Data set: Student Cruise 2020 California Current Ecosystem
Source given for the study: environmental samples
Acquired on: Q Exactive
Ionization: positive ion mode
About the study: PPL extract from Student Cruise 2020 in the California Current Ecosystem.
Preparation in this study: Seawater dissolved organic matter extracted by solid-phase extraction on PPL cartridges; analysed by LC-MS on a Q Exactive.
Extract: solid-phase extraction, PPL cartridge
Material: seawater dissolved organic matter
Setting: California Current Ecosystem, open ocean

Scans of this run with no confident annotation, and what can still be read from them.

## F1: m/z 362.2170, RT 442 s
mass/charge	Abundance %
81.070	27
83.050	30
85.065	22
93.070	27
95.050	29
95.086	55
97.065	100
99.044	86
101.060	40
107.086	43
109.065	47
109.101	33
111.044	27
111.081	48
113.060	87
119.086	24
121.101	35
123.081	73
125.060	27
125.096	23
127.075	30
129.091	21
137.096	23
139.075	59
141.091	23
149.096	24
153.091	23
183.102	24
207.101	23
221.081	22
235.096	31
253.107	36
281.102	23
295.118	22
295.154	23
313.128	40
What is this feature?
Ion formula probably C17H32NO7+. Estimated probability 0.76.
Peaks: 81.070 = C6H9+ | 83.050 = C5H7O+ | 85.065 = C5H9O+ | 93.070 = C7H9+ | 95.050 = C6H7O+ | 95.086 = C7H11+ | 97.065 = C6H9O+ | 99.044 = C5H7O2+ | 101.060 = C5H9O2+ | 107.086 = C8H11+ | 109.065 = C7H9O+ | 109.101 = C8H13+ | 111.044 = C6H7O2+ | 111.081 = C7H11O+ | 113.060 = C6H9O2+ | 119.086 = C9H11+ | 125.060 = C7H9O2+ | 125.096 = C8H13O+ | 127.075 = C7H11O2+ | 129.091 = C7H13O2+ | 139.075 = C8H11O2+ | 141.091 = C8H13O2+ | 149.096 = C10H13O+ | 153.091 = C9H13O2+ | 183.102 = C10H15O3+ | 295.154 = C16H23O5+ (CH9NO2 lost)
Ranked candidates for C17H28O7 [M+NH4]+: 38% Monic acid A, CC(=CC(=O)O)CC1OCC(CC2OC2C(C)C(C)O)C(O)C1O | 10% CC(=CC(=O)O)C(O)C1OCC(CC=CC(C)C(C)O)C(O)C1O | 52% something else

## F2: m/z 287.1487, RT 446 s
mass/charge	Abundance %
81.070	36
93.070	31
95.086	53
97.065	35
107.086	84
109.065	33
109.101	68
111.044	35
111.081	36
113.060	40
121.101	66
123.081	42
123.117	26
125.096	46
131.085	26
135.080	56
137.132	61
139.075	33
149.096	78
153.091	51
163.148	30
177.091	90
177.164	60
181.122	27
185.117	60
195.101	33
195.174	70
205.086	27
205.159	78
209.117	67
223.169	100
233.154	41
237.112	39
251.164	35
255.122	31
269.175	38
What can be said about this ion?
Ion formula probably C14H23O6+. Estimated probability 0.88.
Peaks: 81.070 = C6H9+ | 93.070 = C7H9+ | 95.086 = C7H11+ | 97.065 = C6H9O+ | 107.086 = C8H11+ | 109.065 = C7H9O+ | 109.101 = C8H13+ | 111.044 = C6H7O2+ | 111.081 = C7H11O+ | 113.060 = C6H9O2+ | 123.117 = C9H15+ | 125.096 = C8H13O+ | 131.085 = C10H11+ | 135.080 = C9H11O+ | 137.132 = C10H17+ | 139.075 = C8H11O2+ | 149.096 = C10H13O+ | 153.091 = C9H13O2+ | 163.148 = C12H19+ | 177.091 = C11H13O2+ | 181.122 = C11H17O2+ | 185.117 = C10H17O3+ | 195.101 = C11H15O3+ (C3H8O3 lost) | 205.086 = C12H13O3+ (C2H10O3 lost) | 209.117 = C12H17O3+ (C2H6O3 lost) | 237.112 = C13H17O4+ (CH6O2 lost) | 255.122 = C13H19O5+ (CH4O lost)

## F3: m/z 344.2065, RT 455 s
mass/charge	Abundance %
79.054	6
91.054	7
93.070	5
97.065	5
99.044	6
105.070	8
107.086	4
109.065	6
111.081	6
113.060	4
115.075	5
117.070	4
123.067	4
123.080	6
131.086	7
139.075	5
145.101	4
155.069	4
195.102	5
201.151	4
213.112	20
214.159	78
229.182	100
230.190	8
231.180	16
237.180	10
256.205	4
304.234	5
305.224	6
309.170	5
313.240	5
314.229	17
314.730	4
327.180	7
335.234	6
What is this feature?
Ion formula probably C17H30NO6+. Estimated probability 0.83.
Peaks: 79.054 = C6H7+ | 91.054 = C7H7+ | 93.070 = C7H9+ | 97.065 = C6H9O+ | 99.044 = C5H7O2+ | 105.070 = C8H9+ | 107.086 = C8H11+ | 109.065 = C7H9O+ | 111.081 = C7H11O+ | 113.060 = C6H9O2+ | 115.075 = C6H11O2+ | 117.070 = C9H9+ | 131.086 = C10H11+ | 139.075 = C8H11O2+ | 145.101 = C11H13+ | 195.102 = C11H15O3+ | 213.112 = C11H17O4+ | 214.159 = C15H20N+ | 229.182 = C16H23N+• | 230.190 = C16H24N+ | 309.170 = C17H25O5+ (H2O + NH3 lost) | 327.180 = C17H27O6+ (NH3 lost)

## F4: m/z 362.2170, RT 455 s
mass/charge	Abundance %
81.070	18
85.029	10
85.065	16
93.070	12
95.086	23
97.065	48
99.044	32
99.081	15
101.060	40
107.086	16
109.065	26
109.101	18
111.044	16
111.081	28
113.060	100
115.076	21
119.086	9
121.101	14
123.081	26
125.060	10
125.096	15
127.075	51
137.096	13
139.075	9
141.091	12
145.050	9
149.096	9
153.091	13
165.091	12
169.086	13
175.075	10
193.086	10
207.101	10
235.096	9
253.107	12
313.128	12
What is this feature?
Likely formula C17H28O7 ([M+NH4]+, ion C17H32NO7+). Estimated probability 0.82.
Peaks: 81.070 = C6H9+ | 85.029 = C4H5O2+ | 85.065 = C5H9O+ | 93.070 = C7H9+ | 95.086 = C7H11+ | 97.065 = C6H9O+ | 99.044 = C5H7O2+ | 99.081 = C6H11O+ | 101.060 = C5H9O2+ | 107.086 = C8H11+ | 109.065 = C7H9O+ | 109.101 = C8H13+ | 111.044 = C6H7O2+ | 111.081 = C7H11O+ | 113.060 = C6H9O2+ | 115.076 = C6H11O2+ | 119.086 = C9H11+ | 125.060 = C7H9O2+ | 125.096 = C8H13O+ | 127.075 = C7H11O2+ | 139.075 = C8H11O2+ | 141.091 = C8H13O2+ | 145.050 = C6H9O4+ | 149.096 = C10H13O+ | 153.091 = C9H13O2+ | 165.091 = C10H13O2+ | 169.086 = C9H13O3+ | 175.075 = C11H11O2+ | 193.086 = C11H13O3+

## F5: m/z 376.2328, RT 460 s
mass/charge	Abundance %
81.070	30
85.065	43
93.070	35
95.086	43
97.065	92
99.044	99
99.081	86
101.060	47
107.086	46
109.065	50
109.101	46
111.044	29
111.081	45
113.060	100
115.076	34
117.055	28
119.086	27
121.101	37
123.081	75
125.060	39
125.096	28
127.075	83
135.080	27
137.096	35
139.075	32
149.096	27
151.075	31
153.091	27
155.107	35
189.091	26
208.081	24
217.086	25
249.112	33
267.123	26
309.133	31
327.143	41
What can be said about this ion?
Ion formula probably C18H34NO7+. Estimated probability 0.80.
Peaks: 81.070 = C6H9+ | 85.065 = C5H9O+ | 93.070 = C7H9+ | 95.086 = C7H11+ | 97.065 = C6H9O+ | 99.044 = C5H7O2+ | 99.081 = C6H11O+ | 101.060 = C5H9O2+ | 107.086 = C8H11+ | 109.065 = C7H9O+ | 109.101 = C8H13+ | 111.044 = C6H7O2+ | 111.081 = C7H11O+ | 113.060 = C6H9O2+ | 115.076 = C6H11O2+ | 117.055 = C5H9O3+ | 119.086 = C9H11+ | 125.060 = C7H9O2+ | 125.096 = C8H13O+ | 127.075 = C7H11O2+ | 135.080 = C9H11O+ | 139.075 = C8H11O2+ | 149.096 = C10H13O+ | 151.075 = C9H11O2+ | 153.091 = C9H13O2+ | 155.107 = C9H15O2+ | 189.091 = C12H13O2+ | 208.081 = C7H14NO6+

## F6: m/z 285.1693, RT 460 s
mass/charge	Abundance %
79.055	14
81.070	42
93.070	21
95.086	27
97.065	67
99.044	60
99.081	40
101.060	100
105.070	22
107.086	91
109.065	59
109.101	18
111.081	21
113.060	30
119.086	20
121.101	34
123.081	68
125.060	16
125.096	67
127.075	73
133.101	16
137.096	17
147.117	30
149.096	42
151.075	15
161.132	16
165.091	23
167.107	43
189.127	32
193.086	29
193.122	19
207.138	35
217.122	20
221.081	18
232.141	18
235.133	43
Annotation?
Likely formula C15H24O5 ([M+H]+, ion C15H25O5+). Estimated probability 0.71.
Peaks: 79.055 = C6H7+ | 81.070 = C6H9+ | 93.070 = C7H9+ | 95.086 = C7H11+ | 97.065 = C6H9O+ | 99.044 = C5H7O2+ | 99.081 = C6H11O+ | 101.060 = C5H9O2+ | 105.070 = C8H9+ | 107.086 = C8H11+ | 109.065 = C7H9O+ | 109.101 = C8H13+ | 111.081 = C7H11O+ | 113.060 = C6H9O2+ | 119.086 = C9H11+ | 125.060 = C7H9O2+ | 125.096 = C8H13O+ | 127.075 = C7H11O2+ | 147.117 = C11H15+ | 149.096 = C10H13O+ | 151.075 = C9H11O2+ | 161.132 = C12H17+ | 165.091 = C10H13O2+ | 167.107 = C10H15O2+ | 189.127 = C13H17O+ (C2H8O4 lost) | 193.122 = C12H17O2+ (C3H8O3 lost) | 207.138 = C13H19O2+ (C2H6O3 lost) | 217.122 = C14H17O2+ (CH8O3 lost) | 235.133 = C14H19O3+ (CH6O2 lost)

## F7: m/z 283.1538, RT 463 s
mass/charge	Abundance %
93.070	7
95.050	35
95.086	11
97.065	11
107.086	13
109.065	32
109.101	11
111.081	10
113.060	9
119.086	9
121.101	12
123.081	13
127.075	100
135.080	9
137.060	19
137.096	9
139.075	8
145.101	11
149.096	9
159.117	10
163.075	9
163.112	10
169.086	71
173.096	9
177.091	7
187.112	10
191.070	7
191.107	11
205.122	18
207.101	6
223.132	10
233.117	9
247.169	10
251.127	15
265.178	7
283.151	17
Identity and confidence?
Likely formula C15H22O5 ([M+H]+, ion C15H23O5+). Estimated probability 0.71.
Peaks: 93.070 = C7H9+ | 95.050 = C6H7O+ | 95.086 = C7H11+ | 97.065 = C6H9O+ | 107.086 = C8H11+ | 109.065 = C7H9O+ | 109.101 = C8H13+ | 111.081 = C7H11O+ | 113.060 = C6H9O2+ | 119.086 = C9H11+ | 127.075 = C7H11O2+ | 135.080 = C9H11O+ | 137.060 = C8H9O2+ | 139.075 = C8H11O2+ | 145.101 = C11H13+ | 149.096 = C10H13O+ | 159.117 = C12H15+ | 163.075 = C10H11O2+ | 163.112 = C11H15O+ | 169.086 = C9H13O3+ | 173.096 = C12H13O+ | 177.091 = C11H13O2+ | 187.112 = C13H15O+ (C2H8O4 lost) | 191.107 = C12H15O2+ (C3H8O3 lost) | 205.122 = C13H17O2+ (C2H6O3 lost) | 207.101 = C12H15O3+ (C3H8O2 lost) | 223.132 = C13H19O3+ (C2H4O2 lost) | 233.117 = C14H17O3+ (CH6O2 lost)

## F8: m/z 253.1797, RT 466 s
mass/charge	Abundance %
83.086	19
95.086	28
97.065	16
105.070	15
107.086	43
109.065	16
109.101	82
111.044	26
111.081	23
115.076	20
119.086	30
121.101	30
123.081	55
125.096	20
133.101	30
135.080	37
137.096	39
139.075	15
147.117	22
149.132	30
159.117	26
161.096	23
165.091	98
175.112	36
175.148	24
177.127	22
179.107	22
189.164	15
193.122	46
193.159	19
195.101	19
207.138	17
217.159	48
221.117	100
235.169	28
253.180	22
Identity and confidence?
The ion is C15H25O3+. Estimated probability 1.00.
Peaks: 83.086 = C6H11+ | 95.086 = C7H11+ | 97.065 = C6H9O+ | 105.070 = C8H9+ | 107.086 = C8H11+ | 109.065 = C7H9O+ | 109.101 = C8H13+ | 111.044 = C6H7O2+ | 111.081 = C7H11O+ | 115.076 = C6H11O2+ | 119.086 = C9H11+ | 125.096 = C8H13O+ | 135.080 = C9H11O+ | 139.075 = C8H11O2+ | 147.117 = C11H15+ | 149.132 = C11H17+ | 159.117 = C12H15+ (C3H10O3 lost) | 165.091 = C10H13O2+ (C5H12O lost) | 175.112 = C12H15O+ (C3H10O2 lost) | 175.148 = C13H19+ (C2H6O3 lost) | 177.127 = C12H17O+ (C3H8O2 lost) | 179.107 = C11H15O2+ (C4H10O lost) | 189.164 = C14H21+ (CH2O2 + H2O lost) | 193.122 = C12H17O2+ (C3H8O lost) | 193.159 = C13H21O+ (C2H4O2 lost) | 195.101 = C11H15O3+ (C4H10 lost) | 207.138 = C13H19O2+ (C2H6O lost) | 217.159 = C15H21O+ (2 H2O lost) | 235.169 = C15H23O2+ (H2O lost) | 253.180 = C15H25O3+ (precursor)

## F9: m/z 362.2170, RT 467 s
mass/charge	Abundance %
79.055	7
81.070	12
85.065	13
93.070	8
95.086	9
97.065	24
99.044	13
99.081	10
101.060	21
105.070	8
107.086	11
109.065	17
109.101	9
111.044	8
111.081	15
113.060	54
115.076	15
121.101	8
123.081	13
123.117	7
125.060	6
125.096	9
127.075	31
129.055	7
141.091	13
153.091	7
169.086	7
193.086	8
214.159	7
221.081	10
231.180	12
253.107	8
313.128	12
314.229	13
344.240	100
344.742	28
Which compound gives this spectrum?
Likely formula C17H28O7 ([M+NH4]+, ion C17H32NO7+). A better scan would help confirm this. Estimated probability 0.81.
Peaks: 79.055 = C6H7+ | 81.070 = C6H9+ | 85.065 = C5H9O+ | 93.070 = C7H9+ | 95.086 = C7H11+ | 97.065 = C6H9O+ | 99.044 = C5H7O2+ | 99.081 = C6H11O+ | 101.060 = C5H9O2+ | 105.070 = C8H9+ | 107.086 = C8H11+ | 109.065 = C7H9O+ | 109.101 = C8H13+ | 111.044 = C6H7O2+ | 111.081 = C7H11O+ | 113.060 = C6H9O2+ | 115.076 = C6H11O2+ | 123.117 = C9H15+ | 125.060 = C7H9O2+ | 125.096 = C8H13O+ | 127.075 = C7H11O2+ | 129.055 = C6H9O3+ | 141.091 = C8H13O2+ | 153.091 = C9H13O2+ | 169.086 = C9H13O3+ | 193.086 = C11H13O3+ | 214.159 = C15H20N+

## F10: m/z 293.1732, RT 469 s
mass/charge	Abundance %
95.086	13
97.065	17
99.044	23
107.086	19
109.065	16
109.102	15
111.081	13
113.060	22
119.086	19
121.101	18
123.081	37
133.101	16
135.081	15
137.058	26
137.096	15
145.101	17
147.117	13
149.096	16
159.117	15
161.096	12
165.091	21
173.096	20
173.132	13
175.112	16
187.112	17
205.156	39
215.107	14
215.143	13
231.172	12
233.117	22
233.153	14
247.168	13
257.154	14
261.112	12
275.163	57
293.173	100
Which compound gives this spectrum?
Likely formula C15H26O4 ([M+Na]+, ion C15H26NaO4+). Estimated probability 0.73.
Peaks: 95.086 = C7H11+ | 97.065 = C6H9O+ | 99.044 = C5H7O2+ | 107.086 = C8H11+ | 109.065 = C7H9O+ | 109.102 = C8H13+ | 111.081 = C7H11O+ | 113.060 = C6H9O2+ | 119.086 = C9H11+ | 135.081 = C9H11O+ | 137.058 = C6H10NaO2+ | 145.101 = C11H13+ | 147.117 = C11H15+ | 149.096 = C10H13O+ | 159.117 = C12H15+ | 161.096 = C11H13O+ | 165.091 = C10H13O2+ | 173.096 = C12H13O+ | 173.132 = C13H17+ | 175.112 = C12H15O+ | 187.112 = C13H15O+ | 205.156 = C12H22NaO+ (C3H4O3 lost) | 215.143 = C15H19O+ (H7NaO3 lost) | 231.172 = C14H24NaO+ (CH2O3 lost) | 233.153 = C15H21O2+ (H5NaO2 lost) | 247.168 = C14H24NaO2+ (CH2O2 lost) | 275.163 = C15H24NaO3+ (H2O lost) | 293.173 = C15H26NaO4+ (precursor)

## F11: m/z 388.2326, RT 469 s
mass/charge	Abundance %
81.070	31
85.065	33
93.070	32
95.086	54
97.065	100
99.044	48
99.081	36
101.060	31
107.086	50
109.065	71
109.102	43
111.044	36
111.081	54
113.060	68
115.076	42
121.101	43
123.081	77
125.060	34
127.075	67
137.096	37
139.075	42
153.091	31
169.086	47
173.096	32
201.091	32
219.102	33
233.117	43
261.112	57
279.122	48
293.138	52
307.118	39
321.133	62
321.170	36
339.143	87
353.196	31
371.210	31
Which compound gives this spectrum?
Ion formula probably C19H34NO7+. Estimated probability 0.59.
Peaks: 81.070 = C6H9+ | 85.065 = C5H9O+ | 93.070 = C7H9+ | 95.086 = C7H11+ | 97.065 = C6H9O+ | 99.044 = C5H7O2+ | 99.081 = C6H11O+ | 101.060 = C5H9O2+ | 107.086 = C8H11+ | 109.065 = C7H9O+ | 109.102 = C8H13+ | 111.044 = C6H7O2+ | 111.081 = C7H11O+ | 113.060 = C6H9O2+ | 115.076 = C6H11O2+ | 125.060 = C7H9O2+ | 127.075 = C7H11O2+ | 139.075 = C8H11O2+ | 153.091 = C9H13O2+ | 169.086 = C9H13O3+ | 173.096 = C12H13O+ | 201.091 = C13H13O2+ | 293.138 = C16H21O5+ (C3H13NO2 lost) | 321.170 = C18H25O5+ (CH9NO2 lost) | 353.196 = C19H29O6+ (H2O + NH3 lost)

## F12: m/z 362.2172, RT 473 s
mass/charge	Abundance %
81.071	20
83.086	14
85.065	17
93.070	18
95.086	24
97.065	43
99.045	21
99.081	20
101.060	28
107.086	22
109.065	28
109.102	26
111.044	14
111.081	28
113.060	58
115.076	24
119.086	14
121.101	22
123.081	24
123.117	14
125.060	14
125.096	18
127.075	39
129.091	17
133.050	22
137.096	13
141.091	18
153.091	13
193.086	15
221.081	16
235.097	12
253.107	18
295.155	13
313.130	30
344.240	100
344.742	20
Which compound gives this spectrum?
Likely formula C17H28O7 ([M+NH4]+, ion C17H32NO7+). A better scan would help confirm this. Estimated probability 0.80.
Peaks: 81.071 = C6H9+ | 83.086 = C6H11+ | 85.065 = C5H9O+ | 93.070 = C7H9+ | 95.086 = C7H11+ | 97.065 = C6H9O+ | 99.045 = C5H7O2+ | 99.081 = C6H11O+ | 101.060 = C5H9O2+ | 107.086 = C8H11+ | 109.065 = C7H9O+ | 109.102 = C8H13+ | 111.044 = C6H7O2+ | 111.081 = C7H11O+ | 113.060 = C6H9O2+ | 115.076 = C6H11O2+ | 119.086 = C9H11+ | 123.117 = C9H15+ | 125.060 = C7H9O2+ | 125.096 = C8H13O+ | 127.075 = C7H11O2+ | 129.091 = C7H13O2+ | 133.050 = C5H9O4+ | 141.091 = C8H13O2+ | 153.091 = C9H13O2+ | 193.086 = C11H13O3+

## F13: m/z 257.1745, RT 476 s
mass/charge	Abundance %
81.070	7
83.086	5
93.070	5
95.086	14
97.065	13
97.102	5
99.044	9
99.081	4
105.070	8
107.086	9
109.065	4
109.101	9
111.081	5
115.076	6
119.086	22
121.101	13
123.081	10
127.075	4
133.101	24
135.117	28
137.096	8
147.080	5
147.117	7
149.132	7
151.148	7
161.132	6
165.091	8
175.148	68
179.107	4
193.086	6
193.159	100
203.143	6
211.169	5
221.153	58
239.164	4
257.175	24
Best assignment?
Tentatively the lipid FA 14:2;O2 (C14H24O4, [M+H]+). Estimated probability 0.64.
Peaks: 81.070 = C6H9+ | 83.086 = C6H11+ | 93.070 = C7H9+ | 95.086 = C7H11+ | 97.065 = C6H9O+ | 97.102 = C7H13+ | 99.044 = C5H7O2+ | 99.081 = C6H11O+ | 105.070 = C8H9+ | 107.086 = C8H11+ | 109.065 = C7H9O+ | 109.101 = C8H13+ | 111.081 = C7H11O+ | 115.076 = C6H11O2+ | 119.086 = C9H11+ | 127.075 = C7H11O2+ | 135.117 = C10H15+ | 147.117 = C11H15+ | 149.132 = C11H17+ | 151.148 = C11H19+ | 161.132 = C12H17+ (C2H8O4 lost) | 175.148 = C13H19+ (CH6O4 lost) | 179.107 = C11H15O2+ (C3H10O2 lost) | 193.159 = C13H21O+ (CH2O2 + H2O lost) | 203.143 = C14H19O+ (3 H2O lost) | 211.169 = C13H23O2+ (CH2O2 lost) | 221.153 = C14H21O2+ (2 H2O lost) | 239.164 = C14H23O3+ (H2O lost) | 257.175 = C14H25O4+ (precursor)

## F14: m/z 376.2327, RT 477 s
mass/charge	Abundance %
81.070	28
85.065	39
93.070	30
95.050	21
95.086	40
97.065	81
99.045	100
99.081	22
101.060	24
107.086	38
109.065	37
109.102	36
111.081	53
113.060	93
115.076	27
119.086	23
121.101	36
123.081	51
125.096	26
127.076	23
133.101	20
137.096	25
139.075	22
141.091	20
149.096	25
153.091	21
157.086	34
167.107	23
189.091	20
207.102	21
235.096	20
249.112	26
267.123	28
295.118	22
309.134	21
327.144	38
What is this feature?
Likely formula C18H30O7 ([M+NH4]+, ion C18H34NO7+). Estimated probability 0.89.
Peaks: 81.070 = C6H9+ | 85.065 = C5H9O+ | 93.070 = C7H9+ | 95.050 = C6H7O+ | 95.086 = C7H11+ | 97.065 = C6H9O+ | 99.045 = C5H7O2+ | 99.081 = C6H11O+ | 101.060 = C5H9O2+ | 107.086 = C8H11+ | 109.065 = C7H9O+ | 109.102 = C8H13+ | 111.081 = C7H11O+ | 113.060 = C6H9O2+ | 115.076 = C6H11O2+ | 119.086 = C9H11+ | 125.096 = C8H13O+ | 127.076 = C7H11O2+ | 139.075 = C8H11O2+ | 141.091 = C8H13O2+ | 149.096 = C10H13O+ | 153.091 = C9H13O2+ | 157.086 = C8H13O3+ | 167.107 = C10H15O2+ | 189.091 = C12H13O2+

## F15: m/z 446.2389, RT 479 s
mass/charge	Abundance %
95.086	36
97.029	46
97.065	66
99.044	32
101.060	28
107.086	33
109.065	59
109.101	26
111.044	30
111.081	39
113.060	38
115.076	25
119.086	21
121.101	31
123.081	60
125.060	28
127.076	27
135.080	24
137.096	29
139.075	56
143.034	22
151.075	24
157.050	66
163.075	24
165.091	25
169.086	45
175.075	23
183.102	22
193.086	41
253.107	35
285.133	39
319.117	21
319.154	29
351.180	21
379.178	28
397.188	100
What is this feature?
Ion formula probably C21H36NO9+. This ion alone may not settle the call. Estimated probability 0.76.
Peaks: 95.086 = C7H11+ | 97.029 = C5H5O2+ | 97.065 = C6H9O+ | 99.044 = C5H7O2+ | 101.060 = C5H9O2+ | 107.086 = C8H11+ | 109.065 = C7H9O+ | 109.101 = C8H13+ | 111.044 = C6H7O2+ | 111.081 = C7H11O+ | 113.060 = C6H9O2+ | 115.076 = C6H11O2+ | 119.086 = C9H11+ | 125.060 = C7H9O2+ | 127.076 = C7H11O2+ | 135.080 = C9H11O+ | 139.075 = C8H11O2+ | 143.034 = C6H7O4+ | 151.075 = C9H11O2+ | 157.050 = C7H9O4+ | 163.075 = C10H11O2+ | 165.091 = C10H13O2+ | 169.086 = C9H13O3+ | 175.075 = C11H11O2+ | 183.102 = C10H15O3+ | 193.086 = C11H13O3+ | 253.107 = C13H17O5+ | 285.133 = C14H21O6+ | 319.154 = C18H23O5+ | 351.180 = C19H27O6+ (C2H9NO3 lost)
